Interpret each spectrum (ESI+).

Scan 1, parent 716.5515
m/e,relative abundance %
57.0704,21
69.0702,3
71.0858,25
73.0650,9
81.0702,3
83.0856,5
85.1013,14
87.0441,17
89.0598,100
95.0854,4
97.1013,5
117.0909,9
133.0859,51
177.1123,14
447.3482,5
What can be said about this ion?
Tentatively CCCCCCCCCCCCCCOCCOCCOCCOCCOCCOCCOCCOCCOCCOCCOCCO or a related isomer (C36H74O12, [M+NH4]+). Class: Organooxygen compounds. Estimated probability 0.55. Retention 457 s.
Structure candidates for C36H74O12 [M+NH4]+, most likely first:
- CCCCCCCCCCCCCCOCCOCCOCCOCCOCCOCCOCCOCCOCCOCCOCCO (0.55)
- not listed (0.45)
Assigned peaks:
- 177.1123 C8H17O4+
- 117.0909 C6H13O2+
- 97.1013 C7H13+
- 95.0854 C7H11+
- 89.0598 C4H9O2+
- 87.0441 C4H7O2+
- 85.1013 C6H13+
- 83.0856 C6H11+
- 73.0650 C4H9O+
- 71.0858 C5H11+
- 57.0704 C4H9+

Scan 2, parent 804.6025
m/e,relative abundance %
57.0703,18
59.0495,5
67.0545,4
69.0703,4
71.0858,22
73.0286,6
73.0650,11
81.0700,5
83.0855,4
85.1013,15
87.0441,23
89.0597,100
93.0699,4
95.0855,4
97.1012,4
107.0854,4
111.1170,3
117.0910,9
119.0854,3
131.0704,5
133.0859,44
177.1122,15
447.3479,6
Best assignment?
Tentatively CCCCCCCCCCCCCCOCCOCCOCCOCCOCCOCCOCCOCCOCCOCCOCCOCCOCCO or a related isomer (C40H82O14, [M+NH4]+). Estimated probability 0.50. Retention 455 s.
Structure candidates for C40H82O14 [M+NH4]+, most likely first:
- CCCCCCCCCCCCCCOCCOCCOCCOCCOCCOCCOCCOCCOCCOCCOCCOCCOCCO (0.50)
- not listed (0.50)
Assigned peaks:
- 177.1122 C8H17O4+
- 131.0704 C6H11O3+
- 117.0910 C6H13O2+
- 97.1012 C7H13+
- 95.0855 C7H11+
- 89.0597 C4H9O2+
- 87.0441 C4H7O2+
- 85.1013 C6H13+
- 81.0700 C6H9+
- 73.0650 C4H9O+
- 73.0286 C3H5O2+
- 71.0858 C5H11+
- 69.0703 C5H9+
- 59.0495 C3H7O+
- 57.0703 C4H9+

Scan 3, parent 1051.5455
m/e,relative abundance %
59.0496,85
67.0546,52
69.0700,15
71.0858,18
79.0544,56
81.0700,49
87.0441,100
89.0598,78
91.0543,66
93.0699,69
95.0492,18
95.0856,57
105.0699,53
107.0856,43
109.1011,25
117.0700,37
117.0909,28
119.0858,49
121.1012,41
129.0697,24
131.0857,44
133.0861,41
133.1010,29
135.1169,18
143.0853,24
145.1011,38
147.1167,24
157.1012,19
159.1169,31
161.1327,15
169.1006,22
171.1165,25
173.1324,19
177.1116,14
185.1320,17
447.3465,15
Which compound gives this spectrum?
By mass alone: 173.1324 C13H17+, 171.1165 C13H15+, 169.1006 C13H13+, 161.1327 C12H17+, 159.1169 C12H15+, 157.1012 C12H13+, 147.1167 C11H15+, 145.1011 C11H13+, 143.0853 C11H11+, 135.1169 C10H15+, 131.0857 C10H11+, 129.0697 C10H9+, 121.1012 C9H13+, 119.0858 C9H11+, 117.0700 C9H9+, 109.1011 C8H13+, 107.0856 C8H11+, 105.0699 C8H9+, 95.0856 C7H11+, 95.0492 C6H7O+, 93.0699 C7H9+, 91.0543 C7H7+, 89.0598 C4H9O2+, 87.0441 C4H7O2+, 81.0700 C6H9+, 79.0544 C6H7+, 71.0858 C5H11+, 69.0700 C5H9+, 67.0546 C5H7+, 59.0496 C3H7O+. Retention 459 s.

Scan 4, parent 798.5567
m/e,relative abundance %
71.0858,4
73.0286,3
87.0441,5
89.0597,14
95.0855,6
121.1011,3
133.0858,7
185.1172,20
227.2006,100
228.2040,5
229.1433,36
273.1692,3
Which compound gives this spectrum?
Likely formula C40H76O14 ([M+NH4]+, ion C40H80NO14+). Estimated probability 0.83. Retention 454 s.
Structure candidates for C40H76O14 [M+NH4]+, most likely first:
- CCCCCCCCCCCC(=O)OCCOCCOCCOCCOCCOCCOCCOCCOCCOC(=O)CCCCCCCCC(=O)O (in silico) (0.15)
- not listed (0.85)
Assigned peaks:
- 229.1433 C12H21O4+
- 227.2006 C14H27O2+
- 185.1172 C10H17O3+
- 95.0855 C7H11+
- 89.0597 C4H9O2+
- 87.0441 C4H7O2+

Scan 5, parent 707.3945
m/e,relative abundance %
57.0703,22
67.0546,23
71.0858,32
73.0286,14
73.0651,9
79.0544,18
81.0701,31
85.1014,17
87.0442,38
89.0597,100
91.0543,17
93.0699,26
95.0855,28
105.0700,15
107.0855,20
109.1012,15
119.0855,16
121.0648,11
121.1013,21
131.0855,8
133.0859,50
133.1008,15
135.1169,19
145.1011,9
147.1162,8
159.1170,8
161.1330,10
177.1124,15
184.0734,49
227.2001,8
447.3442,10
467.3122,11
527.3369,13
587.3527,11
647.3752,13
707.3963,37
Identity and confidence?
Losses from the precursor: C2H4O2 to 647.3752. By mass alone: 161.1330 C12H17+, 159.1170 C12H15+, 147.1162 C11H15+, 145.1011 C11H13+, 135.1169 C10H15+, 131.0855 C10H11+, 121.1013 C9H13+, 121.0648 C8H9O+, 119.0855 C9H11+, 109.1012 C8H13+, 107.0855 C8H11+, 105.0700 C8H9+, 95.0855 C7H11+, 93.0699 C7H9+, 91.0543 C7H7+, 89.0597 C4H9O2+, 87.0442 C4H7O2+, 85.1014 C6H13+, 81.0701 C6H9+, 79.0544 C6H7+, 73.0651 C4H9O+, 73.0286 C3H5O2+, 71.0858 C5H11+, 67.0546 C5H7+, 57.0703 C4H9+. Formula candidates: C31H64O15P+ 0.10. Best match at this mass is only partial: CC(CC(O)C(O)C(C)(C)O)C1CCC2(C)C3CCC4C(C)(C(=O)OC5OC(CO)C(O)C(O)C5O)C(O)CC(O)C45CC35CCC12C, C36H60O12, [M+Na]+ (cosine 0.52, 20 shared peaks). Retention 455 s.

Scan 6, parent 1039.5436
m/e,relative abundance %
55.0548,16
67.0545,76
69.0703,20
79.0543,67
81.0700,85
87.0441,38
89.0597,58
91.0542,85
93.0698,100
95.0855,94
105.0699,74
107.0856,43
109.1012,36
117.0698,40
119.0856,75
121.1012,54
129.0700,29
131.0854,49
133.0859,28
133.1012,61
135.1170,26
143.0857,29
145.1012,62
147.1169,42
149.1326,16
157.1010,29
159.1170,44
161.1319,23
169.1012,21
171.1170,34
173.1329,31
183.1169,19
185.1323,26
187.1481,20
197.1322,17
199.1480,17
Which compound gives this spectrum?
By mass alone: 173.1329 C13H17+, 171.1170 C13H15+, 169.1012 C13H13+, 161.1319 C12H17+, 159.1170 C12H15+, 157.1010 C12H13+, 149.1326 C11H17+, 147.1169 C11H15+, 145.1012 C11H13+, 143.0857 C11H11+, 135.1170 C10H15+, 131.0854 C10H11+, 129.0700 C10H9+, 121.1012 C9H13+, 119.0856 C9H11+, 117.0698 C9H9+, 109.1012 C8H13+, 107.0856 C8H11+, 105.0699 C8H9+, 95.0855 C7H11+, 93.0698 C7H9+, 91.0542 C7H7+, 89.0597 C4H9O2+, 87.0441 C4H7O2+, 81.0700 C6H9+, 79.0543 C6H7+, 69.0703 C5H9+, 67.0545 C5H7+, 55.0548 C4H7+. Retention 456 s.

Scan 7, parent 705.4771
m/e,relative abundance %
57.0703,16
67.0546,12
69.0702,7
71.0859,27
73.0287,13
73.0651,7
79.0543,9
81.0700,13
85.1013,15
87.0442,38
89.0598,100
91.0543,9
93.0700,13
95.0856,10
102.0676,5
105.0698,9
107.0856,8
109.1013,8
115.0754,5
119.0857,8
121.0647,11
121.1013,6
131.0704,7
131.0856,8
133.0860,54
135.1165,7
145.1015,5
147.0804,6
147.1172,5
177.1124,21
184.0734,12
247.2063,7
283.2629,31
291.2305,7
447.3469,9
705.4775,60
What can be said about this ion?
Likely formula C35H70O12 ([M+Na]+, ion C35H70NaO12+). Another ion of the same compound would help confirm this. Estimated probability 0.85. Retention 458 s.
Assigned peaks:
- 705.4775 C35H70NaO12+ precursor
- 283.2629 C18H35O2+
- 247.2063 C17H27O+
- 184.0734 C9H12O4+•
- 177.1124 C8H17O4+
- 147.1172 C11H15+
- 147.0804 C10H11O+
- 145.1015 C11H13+
- 135.1165 C10H15+
- 131.0856 C10H11+
- 131.0704 C6H11O3+
- 121.1013 C9H13+
- 121.0647 C8H9O+
- 119.0857 C9H11+
- 115.0754 C6H11O2+
- 109.1013 C8H13+
- 107.0856 C8H11+
- 105.0698 C8H9+
- 95.0856 C7H11+
- 93.0700 C7H9+
- 91.0543 C7H7+
- 89.0598 C4H9O2+
- 87.0442 C4H7O2+
- 85.1013 C6H13+
- 81.0700 C6H9+
- 79.0543 C6H7+
- 73.0651 C4H9O+
- 73.0287 C3H5O2+
- 71.0859 C5H11+
- 69.0702 C5H9+
- 67.0546 C5H7+
- 57.0703 C4H9+

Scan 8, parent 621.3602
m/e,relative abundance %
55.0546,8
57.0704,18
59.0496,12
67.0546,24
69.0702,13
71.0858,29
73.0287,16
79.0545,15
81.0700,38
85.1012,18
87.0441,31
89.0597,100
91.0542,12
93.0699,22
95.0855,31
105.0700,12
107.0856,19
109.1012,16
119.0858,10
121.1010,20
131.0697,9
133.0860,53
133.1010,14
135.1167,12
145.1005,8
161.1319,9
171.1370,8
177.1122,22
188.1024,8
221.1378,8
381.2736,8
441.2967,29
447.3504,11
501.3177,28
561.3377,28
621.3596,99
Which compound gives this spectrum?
Losses from the precursor: C2H4O2 to 561.3377, C6H12O6 to 441.2967. By mass alone: 161.1319 C12H17+, 145.1005 C11H13+, 135.1167 C10H15+, 121.1010 C9H13+, 119.0858 C9H11+, 109.1012 C8H13+, 107.0856 C8H11+, 105.0700 C8H9+, 95.0855 C7H11+, 93.0699 C7H9+, 91.0542 C7H7+, 89.0597 C4H9O2+, 87.0441 C4H7O2+, 85.1012 C6H13+, 81.0700 C6H9+, 79.0545 C6H7+, 73.0287 C3H5O2+, 71.0858 C5H11+, 69.0702 C5H9+, 67.0546 C5H7+, 59.0496 C3H7O+, 57.0704 C4H9+, 55.0546 C4H7+. Formula candidates: C29H53N2O12+ 0.08. Retention 459 s.

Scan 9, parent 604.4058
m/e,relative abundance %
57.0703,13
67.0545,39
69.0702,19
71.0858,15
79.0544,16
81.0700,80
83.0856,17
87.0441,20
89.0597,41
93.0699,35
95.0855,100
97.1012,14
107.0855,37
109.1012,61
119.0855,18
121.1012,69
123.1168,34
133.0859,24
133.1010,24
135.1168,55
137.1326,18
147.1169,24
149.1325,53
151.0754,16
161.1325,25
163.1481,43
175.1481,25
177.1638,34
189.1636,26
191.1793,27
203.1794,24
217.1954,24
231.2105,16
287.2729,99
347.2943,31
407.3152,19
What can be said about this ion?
Tentative composition C31H58NO10+. Estimated probability 0.56. Retention 456 s.
Assigned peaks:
- 407.3152 C25H43O4+
- 347.2943 C23H39O2+
- 287.2729 C21H35+
- 231.2105 C17H27+
- 217.1954 C16H25+
- 203.1794 C15H23+
- 191.1793 C14H23+
- 189.1636 C14H21+
- 177.1638 C13H21+
- 175.1481 C13H19+
- 163.1481 C12H19+
- 161.1325 C12H17+
- 151.0754 C9H11O2+
- 149.1325 C11H17+
- 147.1169 C11H15+
- 137.1326 C10H17+
- 135.1168 C10H15+
- 123.1168 C9H15+
- 121.1012 C9H13+
- 119.0855 C9H11+
- 109.1012 C8H13+
- 107.0855 C8H11+
- 97.1012 C7H13+
- 95.0855 C7H11+
- 93.0699 C7H9+
- 89.0597 C4H9O2+
- 87.0441 C4H7O2+
- 83.0856 C6H11+
- 81.0700 C6H9+
- 79.0544 C6H7+
- 71.0858 C5H11+
- 69.0702 C5H9+
- 67.0545 C5H7+
- 57.0703 C4H9+

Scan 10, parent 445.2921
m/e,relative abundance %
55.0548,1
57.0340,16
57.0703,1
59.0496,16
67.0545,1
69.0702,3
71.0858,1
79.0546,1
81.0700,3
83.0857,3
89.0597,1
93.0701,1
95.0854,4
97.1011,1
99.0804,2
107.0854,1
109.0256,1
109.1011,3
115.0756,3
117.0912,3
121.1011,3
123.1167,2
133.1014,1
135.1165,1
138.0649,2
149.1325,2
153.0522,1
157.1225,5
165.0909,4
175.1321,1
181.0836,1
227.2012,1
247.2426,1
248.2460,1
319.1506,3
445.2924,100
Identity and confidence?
Tentative composition C25H42NaO5+. Estimated probability 0.63. Retention 455 s.
Assigned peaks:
- 445.2924 C25H42NaO5+ precursor
- 319.1506 C16H24NaO5+
- 247.2426 C18H31+
- 227.2012 C14H27O2+
- 181.0836 C8H14NaO3+
- 175.1321 C9H19O3+
- 165.0909 C10H13O2+
- 157.1225 C9H17O2+
- 153.0522 C6H10NaO3+
- 149.1325 C11H17+
- 135.1165 C10H15+
- 123.1167 C9H15+
- 121.1011 C9H13+
- 117.0912 C6H13O2+
- 115.0756 C6H11O2+
- 109.1011 C8H13+
- 109.0256 C4H6NaO2+
- 107.0854 C8H11+
- 99.0804 C6H11O+
- 97.1011 C7H13+
- 95.0854 C7H11+
- 93.0701 C7H9+
- 83.0857 C6H11+
- 81.0700 C6H9+
- 79.0546 C6H7+
- 71.0858 C5H11+
- 69.0702 C5H9+
- 67.0545 C5H7+
- 59.0496 C3H7O+
- 57.0703 C4H9+
- 57.0340 C3H5O+

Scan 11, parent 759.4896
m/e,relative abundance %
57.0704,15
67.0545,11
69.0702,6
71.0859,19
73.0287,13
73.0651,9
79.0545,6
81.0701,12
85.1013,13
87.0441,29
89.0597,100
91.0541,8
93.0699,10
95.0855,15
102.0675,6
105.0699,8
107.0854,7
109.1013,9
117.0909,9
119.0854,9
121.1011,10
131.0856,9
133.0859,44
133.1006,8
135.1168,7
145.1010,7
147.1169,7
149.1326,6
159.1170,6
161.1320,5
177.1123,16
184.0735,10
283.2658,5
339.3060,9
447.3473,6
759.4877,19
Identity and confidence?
Likely formula C38H72O13 ([M+Na]+, ion C38H72NaO13+). Another ion of the same compound would help confirm this. Estimated probability 0.82. Retention 456 s.
Assigned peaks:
- 759.4877 C38H72NaO13+ precursor
- 339.3060 C25H39+
- 184.0735 C9H12O4+•
- 177.1123 C8H17O4+
- 161.1320 C12H17+
- 159.1170 C12H15+
- 149.1326 C11H17+
- 147.1169 C11H15+
- 145.1010 C11H13+
- 135.1168 C10H15+
- 131.0856 C10H11+
- 121.1011 C9H13+
- 119.0854 C9H11+
- 117.0909 C6H13O2+
- 109.1013 C8H13+
- 107.0854 C8H11+
- 105.0699 C8H9+
- 95.0855 C7H11+
- 93.0699 C7H9+
- 91.0541 C7H7+
- 89.0597 C4H9O2+
- 87.0441 C4H7O2+
- 85.1013 C6H13+
- 81.0701 C6H9+
- 79.0545 C6H7+
- 73.0651 C4H9O+
- 73.0287 C3H5O2+
- 71.0859 C5H11+
- 69.0702 C5H9+
- 67.0545 C5H7+
- 57.0704 C4H9+

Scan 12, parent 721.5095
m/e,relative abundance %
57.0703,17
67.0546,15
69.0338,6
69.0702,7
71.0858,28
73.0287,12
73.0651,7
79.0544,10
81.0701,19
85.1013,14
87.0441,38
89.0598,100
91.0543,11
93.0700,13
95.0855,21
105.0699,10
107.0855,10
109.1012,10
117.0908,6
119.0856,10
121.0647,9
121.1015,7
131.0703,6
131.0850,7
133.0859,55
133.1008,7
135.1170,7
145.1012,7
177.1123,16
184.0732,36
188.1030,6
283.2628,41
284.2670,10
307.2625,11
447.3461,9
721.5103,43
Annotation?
Formula candidates: C38H73O12+ 0.68. The first would be C38H72O12 as [M+H]+. Under C38H73O12+: fragments: 307.2625 C20H35O2+, 283.2628 C18H35O2+, 177.1123 C8H17O4+, 145.1012 C11H13+, 135.1170 C10H15+, 131.0850 C10H11+, 131.0703 C6H11O3+, 121.1015 C9H13+, 121.0647 C8H9O+, 119.0856 C9H11+, 117.0908 C6H13O2+, 109.1012 C8H13+, 107.0855 C8H11+, 105.0699 C8H9+, 95.0855 C7H11+, 93.0700 C7H9+, 91.0543 C7H7+, 89.0598 C4H9O2+, 87.0441 C4H7O2+, 85.1013 C6H13+, 81.0701 C6H9+, 79.0544 C6H7+, 73.0651 C4H9O+, 73.0287 C3H5O2+, 71.0858 C5H11+, 69.0702 C5H9+, 69.0338 C4H5O+, 67.0546 C5H7+, 57.0703 C4H9+. Retention 457 s.

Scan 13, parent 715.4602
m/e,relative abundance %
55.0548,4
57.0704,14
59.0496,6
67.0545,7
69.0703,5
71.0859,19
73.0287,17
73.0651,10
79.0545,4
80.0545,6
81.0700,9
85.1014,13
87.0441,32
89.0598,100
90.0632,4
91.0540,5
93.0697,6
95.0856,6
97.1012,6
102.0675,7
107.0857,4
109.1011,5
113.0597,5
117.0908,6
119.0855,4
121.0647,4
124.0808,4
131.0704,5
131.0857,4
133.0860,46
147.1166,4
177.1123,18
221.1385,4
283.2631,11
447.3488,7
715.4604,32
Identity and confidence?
Likely formula C36H68O12 ([M+Na]+, ion C36H68NaO12+). Another ion of the same compound would help confirm this. Estimated probability 0.78. Retention 458 s.
Assigned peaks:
- 715.4604 C36H68NaO12+ precursor
- 283.2631 C18H35O2+
- 221.1385 C10H21O5+
- 177.1123 C8H17O4+
- 131.0704 C6H11O3+
- 121.0647 C8H9O+
- 117.0908 C6H13O2+
- 113.0597 C6H9O2+
- 109.1011 C8H13+
- 107.0857 C8H11+
- 97.1012 C7H13+
- 95.0856 C7H11+
- 93.0697 C7H9+
- 91.0540 C7H7+
- 89.0598 C4H9O2+
- 87.0441 C4H7O2+
- 85.1014 C6H13+
- 81.0700 C6H9+
- 79.0545 C6H7+
- 73.0651 C4H9O+
- 73.0287 C3H5O2+
- 71.0859 C5H11+
- 69.0703 C5H9+
- 67.0545 C5H7+
- 59.0496 C3H7O+
- 57.0704 C4H9+

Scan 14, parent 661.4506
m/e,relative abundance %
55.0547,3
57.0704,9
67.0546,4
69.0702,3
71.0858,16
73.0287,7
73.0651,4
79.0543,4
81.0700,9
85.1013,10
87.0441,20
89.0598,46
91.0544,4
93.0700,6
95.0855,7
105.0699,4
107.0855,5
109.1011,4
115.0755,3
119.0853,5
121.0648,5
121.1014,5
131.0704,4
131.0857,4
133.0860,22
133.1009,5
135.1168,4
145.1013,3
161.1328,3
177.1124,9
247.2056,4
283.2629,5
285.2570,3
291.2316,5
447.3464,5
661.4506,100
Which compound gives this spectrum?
Likely formula C33H66O11 ([M+Na]+, ion C33H66NaO11+). Another ion of the same compound would help confirm this. Estimated probability 0.85. Retention 459 s.
Assigned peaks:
- 661.4506 C33H66NaO11+ precursor
- 291.2316 C19H31O2+
- 285.2570 C21H33+
- 283.2629 C18H35O2+
- 247.2056 C17H27O+
- 177.1124 C8H17O4+
- 161.1328 C12H17+
- 145.1013 C11H13+
- 135.1168 C10H15+
- 131.0857 C10H11+
- 131.0704 C6H11O3+
- 121.1014 C9H13+
- 121.0648 C8H9O+
- 119.0853 C9H11+
- 115.0755 C6H11O2+
- 109.1011 C8H13+
- 107.0855 C8H11+
- 105.0699 C8H9+
- 95.0855 C7H11+
- 93.0700 C7H9+
- 91.0544 C7H7+
- 89.0598 C4H9O2+
- 87.0441 C4H7O2+
- 85.1013 C6H13+
- 81.0700 C6H9+
- 79.0543 C6H7+
- 73.0651 C4H9O+
- 73.0287 C3H5O2+
- 71.0858 C5H11+
- 69.0702 C5H9+
- 67.0546 C5H7+
- 57.0704 C4H9+
- 55.0547 C4H7+

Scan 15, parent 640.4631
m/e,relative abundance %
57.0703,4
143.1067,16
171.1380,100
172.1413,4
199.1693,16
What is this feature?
Tentatively CCCCCCCC(=O)OCCOCCOCCOCCOCCOCCOCCOCCOC(=O)CCCCCCC or a related isomer (C32H62O11, [M+NH4]+). Estimated probability 0.53. Retention 456 s.
Structure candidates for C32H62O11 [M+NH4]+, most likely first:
- CCCCCCCC(=O)OCCOCCOCCOCCOCCOCCOCCOCCOC(=O)CCCCCCC (0.35)
- CCCCCCCCCC(=O)OCCOCCOCCOCCOCCOCCOCCOCCOC(=O)CCCCC (0.32)
- not listed (0.33)
Assigned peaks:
- 199.1693 C12H23O2+
- 171.1380 C10H19O2+
- 143.1067 C8H15O2+

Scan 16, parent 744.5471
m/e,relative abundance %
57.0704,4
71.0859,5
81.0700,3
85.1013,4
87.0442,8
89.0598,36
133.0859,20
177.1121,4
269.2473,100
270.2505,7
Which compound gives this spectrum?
Likely formula C37H74O13 ([M+NH4]+, ion C37H78NO13+). Estimated probability 0.90. Retention 457 s.
Structure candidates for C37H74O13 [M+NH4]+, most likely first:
- CCCCCCCCCCCCCCC(=O)OCCOCCOCCOCCOCCOCCOCCOCCOCCOCCOCCO (in silico) (0.19)
- not listed (0.81)
Assigned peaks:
- 269.2473 C17H33O2+
- 177.1121 C8H17O4+
- 89.0598 C4H9O2+
- 87.0442 C4H7O2+
- 71.0859 C5H11+
- 57.0704 C4H9+

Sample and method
Species: Homo sapiens
Acquired on: Q Exactive
Study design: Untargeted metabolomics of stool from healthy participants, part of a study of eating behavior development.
Sample metadata: method: C18 RP-UHPLC, Q Exactive, positive mode; material: stool; clinical group: healthy; extract: ethanol-water (9:1)
Study: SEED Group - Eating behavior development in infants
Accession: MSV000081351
